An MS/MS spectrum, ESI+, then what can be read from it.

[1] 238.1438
m=84.081 i=1 <C5H10N+>
m=111.068 i=1
m=132.081 i=1 <C9H10N+>
m=137.071 i=1
m=143.086 i=1 <C11H11+ loss of C2H9NO3>
m=146.096 i=1 <C10H12N+ loss of C3H8O3>
m=165.115 i=3 <C10H15NO+•>
m=166.087 i=1 <C9H12NO2+ loss of C4H8O>
m=174.092 i=1 <C11H12NO+ loss of C2H8O2>
m=174.128 i=1 <C12H16N+ loss of CH2O2 + H2O>
m=176.107 i=1 <C11H14NO+ loss of C2H6O2>
m=177.091 i=1 <C11H13O2+ loss of C2H7NO>
m=178.087 i=1 <C10H12NO2+ loss of C3H8O>
m=178.123 i=1 <C11H16NO+ loss of C2H4O2>
m=179.083 i=1
m=179.117 i=1
m=192.066 i=2
m=192.102 i=2 <C11H14NO2+ loss of C2H6O>
m=192.138 i=1 <C12H18NO+ loss of CH2O2>
m=194.081 i=1 <C10H12NO3+ loss of C3H8>
m=194.118 i=1 <C11H16NO2+ loss of C2H4O>
m=202.086 i=1
m=202.160 i=1
m=220.062 i=4
m=220.097 i=7
m=220.133 i=4 <C13H18NO2+ loss of H2O>
m=220.170 i=1
m=238.144 i=100 <C13H20NO3+ precursor>
What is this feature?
The ion is C13H20NO3+. A better scan would help confirm this. Elutes at 93 s.

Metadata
Source given for the study: environmental samples
Instrument: Q Exactive
Preparation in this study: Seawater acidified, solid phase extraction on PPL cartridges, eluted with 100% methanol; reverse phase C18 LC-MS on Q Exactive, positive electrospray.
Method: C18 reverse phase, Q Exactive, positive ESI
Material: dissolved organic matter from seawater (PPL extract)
Extract: solid phase extraction (PPL), methanol
Project: Lab ETNP 2017 and 2018
MassIVE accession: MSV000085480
